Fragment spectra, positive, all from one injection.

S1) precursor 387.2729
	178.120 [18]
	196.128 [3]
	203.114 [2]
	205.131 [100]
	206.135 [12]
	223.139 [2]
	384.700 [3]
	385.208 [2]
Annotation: Ion formula probably C20H36N4NaO2+. This scan alone may not settle the call. It comes off at 246 s.

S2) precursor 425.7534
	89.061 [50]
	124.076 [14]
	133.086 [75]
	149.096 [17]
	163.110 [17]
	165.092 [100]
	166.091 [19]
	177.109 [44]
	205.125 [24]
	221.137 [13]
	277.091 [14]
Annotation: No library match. No formula scored well. Fragments with one fitting formula: 124.076 C7H10NO+, 89.061 C4H9O2+. It comes off at 254 s.

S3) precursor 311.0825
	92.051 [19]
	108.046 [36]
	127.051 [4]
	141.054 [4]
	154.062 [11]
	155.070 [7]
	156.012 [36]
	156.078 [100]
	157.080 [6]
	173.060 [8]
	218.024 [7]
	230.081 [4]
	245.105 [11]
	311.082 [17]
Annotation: Likely Sulfadimethoxine, COc1cc(NS(=O)(=O)c2ccc(N)cc2)nc(OC)n1 (C12H14N4O4S, [M+H]+). Likely class: Benzene and substituted derivatives. (p = 0.79). It comes off at 262 s.
Candidates for C12H14N4O4S [M+H]+, with the chance of each: Sulfadimethoxine, COc1cc(NS(=O)(=O)c2ccc(N)cc2)nc(OC)n1 (0.79) | sulphamoprine, COc1cc(OC)nc(NS(=O)(=O)c2ccc(N)cc2)n1 (0.09) | Sulfadoxine, COc1ncnc(NS(=O)(=O)c2ccc(N)cc2)c1OC (0.05) | something else (0.07)

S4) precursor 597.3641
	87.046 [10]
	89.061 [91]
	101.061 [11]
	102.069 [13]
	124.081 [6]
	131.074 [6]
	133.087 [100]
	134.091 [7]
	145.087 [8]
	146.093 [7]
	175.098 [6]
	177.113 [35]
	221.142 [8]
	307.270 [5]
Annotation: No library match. No formula scored well. Fragments with one fitting formula: 145.087 C7H13O3+, 101.061 C5H9O2+. It comes off at 269 s.

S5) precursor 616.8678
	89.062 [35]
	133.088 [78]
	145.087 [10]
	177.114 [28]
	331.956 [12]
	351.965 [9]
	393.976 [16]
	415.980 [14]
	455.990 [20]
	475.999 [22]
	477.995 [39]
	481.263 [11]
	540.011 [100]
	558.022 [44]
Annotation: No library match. No formula scored well. Fragments with one fitting formula: 145.087 C7H13O3+. It comes off at 269 s.

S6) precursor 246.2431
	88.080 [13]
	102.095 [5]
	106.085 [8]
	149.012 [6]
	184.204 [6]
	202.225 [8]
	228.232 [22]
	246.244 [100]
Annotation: Composition C14H32NO2+; not identified further. This scan alone may not settle the call. It comes off at 301 s.

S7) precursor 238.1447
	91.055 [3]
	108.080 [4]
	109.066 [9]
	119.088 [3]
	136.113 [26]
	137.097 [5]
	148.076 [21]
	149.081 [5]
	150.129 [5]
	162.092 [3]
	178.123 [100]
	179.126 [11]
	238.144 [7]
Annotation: Likely formula C13H19NO3 ([M+H]+, ion C13H20NO3+). (p = 0.86). It comes off at 324 s.

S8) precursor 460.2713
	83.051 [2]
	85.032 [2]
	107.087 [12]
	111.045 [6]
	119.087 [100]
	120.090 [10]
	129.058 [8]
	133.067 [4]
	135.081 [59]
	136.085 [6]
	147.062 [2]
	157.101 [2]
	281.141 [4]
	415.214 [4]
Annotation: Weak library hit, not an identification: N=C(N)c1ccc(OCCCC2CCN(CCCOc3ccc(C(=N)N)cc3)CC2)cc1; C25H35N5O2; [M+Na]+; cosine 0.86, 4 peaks. No formula scored well. Fragments with one fitting formula: 119.087 C9H11+, 107.087 C8H11+. It comes off at 379 s.

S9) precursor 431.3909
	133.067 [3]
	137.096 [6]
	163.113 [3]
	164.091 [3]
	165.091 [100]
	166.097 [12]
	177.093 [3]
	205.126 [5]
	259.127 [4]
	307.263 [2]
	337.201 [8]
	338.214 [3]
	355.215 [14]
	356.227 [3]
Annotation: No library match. Formula candidates: C29H51O2+ (score 0.24, explains 39%). It comes off at 389 s.

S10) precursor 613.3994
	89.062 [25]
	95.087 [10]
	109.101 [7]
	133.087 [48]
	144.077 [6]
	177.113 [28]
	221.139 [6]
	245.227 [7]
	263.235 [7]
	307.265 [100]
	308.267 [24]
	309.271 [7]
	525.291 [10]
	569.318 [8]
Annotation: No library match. No formula scored well. Fragments with one fitting formula: 109.101 C8H13+. It comes off at 419 s.

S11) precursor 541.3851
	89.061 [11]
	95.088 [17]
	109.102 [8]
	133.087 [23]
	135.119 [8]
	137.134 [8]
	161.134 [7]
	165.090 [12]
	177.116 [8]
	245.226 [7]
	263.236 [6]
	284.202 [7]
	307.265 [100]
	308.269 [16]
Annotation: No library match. No formula scored well. Fragments with one fitting formula: 161.134 C12H17+, 109.102 C8H13+, 89.061 C4H9O2+. It comes off at 436 s.

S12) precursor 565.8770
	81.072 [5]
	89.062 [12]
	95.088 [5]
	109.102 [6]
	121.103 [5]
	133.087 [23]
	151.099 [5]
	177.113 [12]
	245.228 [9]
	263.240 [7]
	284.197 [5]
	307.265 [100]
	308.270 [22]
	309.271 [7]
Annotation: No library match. No formula scored well. Fragments with one fitting formula: 109.102 C8H13+. It comes off at 437 s.

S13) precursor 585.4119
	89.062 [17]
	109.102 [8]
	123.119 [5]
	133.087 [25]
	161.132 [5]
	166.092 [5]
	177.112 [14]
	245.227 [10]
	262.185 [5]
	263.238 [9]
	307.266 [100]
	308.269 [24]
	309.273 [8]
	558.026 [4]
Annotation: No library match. No formula scored well. Fragments with one fitting formula: 109.102 C8H13+. It comes off at 438 s.

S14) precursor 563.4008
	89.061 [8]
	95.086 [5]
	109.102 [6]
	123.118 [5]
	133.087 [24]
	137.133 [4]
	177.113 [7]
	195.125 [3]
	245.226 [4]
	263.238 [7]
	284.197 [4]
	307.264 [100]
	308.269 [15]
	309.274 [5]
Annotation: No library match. No formula scored well. Fragments with one fitting formula: 109.102 C8H13+. It comes off at 438 s.

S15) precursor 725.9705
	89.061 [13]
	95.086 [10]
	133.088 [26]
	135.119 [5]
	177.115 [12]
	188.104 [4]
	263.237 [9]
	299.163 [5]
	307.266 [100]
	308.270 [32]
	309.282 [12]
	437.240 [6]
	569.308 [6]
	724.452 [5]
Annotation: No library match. No formula scored well. Fragments with one fitting formula: 95.086 C7H11+, 89.061 C4H9O2+. It comes off at 485 s.

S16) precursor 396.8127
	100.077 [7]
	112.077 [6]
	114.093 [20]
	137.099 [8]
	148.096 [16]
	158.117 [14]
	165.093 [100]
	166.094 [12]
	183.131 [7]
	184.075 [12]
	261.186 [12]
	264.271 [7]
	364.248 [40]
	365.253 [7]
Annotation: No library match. No formula scored well. Fragments with one fitting formula: 165.093 C10H13O2+, 112.077 C6H10NO+, 100.077 C5H10NO+. It comes off at 497 s.

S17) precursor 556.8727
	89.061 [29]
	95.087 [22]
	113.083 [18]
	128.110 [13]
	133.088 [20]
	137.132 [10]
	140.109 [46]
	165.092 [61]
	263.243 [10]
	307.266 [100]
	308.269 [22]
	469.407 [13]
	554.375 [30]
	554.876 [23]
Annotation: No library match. No formula scored well. Fragments with one fitting formula: 140.109 C8H14NO+. It comes off at 505 s.

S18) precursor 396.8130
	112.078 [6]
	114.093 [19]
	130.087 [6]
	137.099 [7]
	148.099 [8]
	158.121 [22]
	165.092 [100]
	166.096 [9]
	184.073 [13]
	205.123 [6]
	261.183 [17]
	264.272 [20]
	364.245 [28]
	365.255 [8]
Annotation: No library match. No formula scored well. Fragments with one fitting formula: 165.092 C10H13O2+, 114.093 C6H12NO+. It comes off at 529 s.

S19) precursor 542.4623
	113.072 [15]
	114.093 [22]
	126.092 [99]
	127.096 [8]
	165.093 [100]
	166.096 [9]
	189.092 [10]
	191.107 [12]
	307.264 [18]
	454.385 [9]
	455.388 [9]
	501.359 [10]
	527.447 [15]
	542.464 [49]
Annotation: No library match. No formula scored well. Fragments with one fitting formula: 113.072 C5H9N2O+. It comes off at 547 s.

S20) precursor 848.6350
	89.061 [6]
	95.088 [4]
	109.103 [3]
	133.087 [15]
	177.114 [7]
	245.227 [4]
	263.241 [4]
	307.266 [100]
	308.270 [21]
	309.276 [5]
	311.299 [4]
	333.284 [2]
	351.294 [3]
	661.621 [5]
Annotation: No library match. No formula scored well. Fragments with one fitting formula: 89.061 C4H9O2+. It comes off at 549 s.

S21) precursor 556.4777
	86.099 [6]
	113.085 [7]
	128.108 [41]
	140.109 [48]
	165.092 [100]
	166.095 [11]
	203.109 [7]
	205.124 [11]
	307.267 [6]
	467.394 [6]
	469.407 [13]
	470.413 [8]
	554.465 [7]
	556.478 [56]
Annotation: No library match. No formula scored well. Fragments with one fitting formula: 165.092 C10H13O2+, 128.108 C7H14NO+. It comes off at 564 s.

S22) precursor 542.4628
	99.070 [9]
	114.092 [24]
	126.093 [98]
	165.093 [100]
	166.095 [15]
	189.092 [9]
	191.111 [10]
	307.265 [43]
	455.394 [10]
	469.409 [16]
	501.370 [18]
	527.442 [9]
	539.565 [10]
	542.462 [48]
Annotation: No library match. No formula scored well. Fragments with one fitting formula: 126.093 C7H12NO+, 114.092 C6H12NO+. It comes off at 579 s.

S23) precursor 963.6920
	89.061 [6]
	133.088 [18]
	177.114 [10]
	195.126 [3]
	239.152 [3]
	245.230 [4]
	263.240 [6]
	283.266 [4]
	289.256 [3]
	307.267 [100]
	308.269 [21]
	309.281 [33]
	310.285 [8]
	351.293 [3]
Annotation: Ion formula probably C54H95N2O12+. Some main peaks are unassigned, so the spectrum may be mixed. It comes off at 583 s.

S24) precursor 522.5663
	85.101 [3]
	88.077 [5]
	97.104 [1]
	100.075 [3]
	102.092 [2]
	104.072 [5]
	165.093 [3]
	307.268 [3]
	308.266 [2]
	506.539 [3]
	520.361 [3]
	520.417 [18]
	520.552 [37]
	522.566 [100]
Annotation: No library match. No formula scored well. Fragments with one fitting formula: 165.093 C10H13O2+, 85.101 C6H13+. It comes off at 584 s.

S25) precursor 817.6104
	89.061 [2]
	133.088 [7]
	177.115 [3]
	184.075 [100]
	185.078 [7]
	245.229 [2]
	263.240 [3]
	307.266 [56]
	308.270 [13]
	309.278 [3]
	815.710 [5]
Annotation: Ion formula probably C44H86N2O9P+. This ion alone may not settle the call. It comes off at 592 s.

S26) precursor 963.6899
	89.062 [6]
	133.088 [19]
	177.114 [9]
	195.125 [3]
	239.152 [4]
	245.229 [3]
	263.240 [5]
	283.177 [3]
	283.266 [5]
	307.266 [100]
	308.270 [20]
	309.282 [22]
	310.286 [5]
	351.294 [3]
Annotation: Ion formula probably C54H95N2O12+. Some main peaks are unassigned, so the spectrum may be mixed. It comes off at 600 s.

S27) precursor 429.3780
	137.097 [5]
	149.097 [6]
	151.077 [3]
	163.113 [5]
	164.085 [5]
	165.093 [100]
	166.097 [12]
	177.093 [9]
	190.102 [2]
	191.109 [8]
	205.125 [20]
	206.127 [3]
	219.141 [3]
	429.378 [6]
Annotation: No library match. No formula scored well. Fragments with one fitting formula: 149.097 C10H13O+, 137.097 C9H13O+. It comes off at 606 s.

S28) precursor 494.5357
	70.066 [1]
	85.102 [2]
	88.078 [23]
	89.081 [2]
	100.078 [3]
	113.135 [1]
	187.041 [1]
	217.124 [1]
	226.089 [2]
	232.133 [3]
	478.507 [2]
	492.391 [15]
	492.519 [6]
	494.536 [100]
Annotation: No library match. No formula scored well. Fragments with one fitting formula: 85.102 C6H13+, 70.066 C4H8N+. It comes off at 607 s.

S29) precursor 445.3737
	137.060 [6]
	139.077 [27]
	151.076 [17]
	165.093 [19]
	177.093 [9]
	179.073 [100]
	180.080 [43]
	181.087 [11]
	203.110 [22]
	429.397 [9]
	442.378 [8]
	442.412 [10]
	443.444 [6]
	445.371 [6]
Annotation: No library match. No formula scored well. Fragments with one fitting formula: 139.077 C8H11O2+. It comes off at 608 s.

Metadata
Source given for the study: food metagenome
Mass spectrometer: maXis
Study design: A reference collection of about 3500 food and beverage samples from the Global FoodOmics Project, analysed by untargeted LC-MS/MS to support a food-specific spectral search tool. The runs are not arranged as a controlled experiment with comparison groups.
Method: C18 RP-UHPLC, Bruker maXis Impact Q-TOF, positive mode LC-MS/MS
Material: food and beverage
Extract: ethanol
Dataset: Global Foodomics dataset 3500
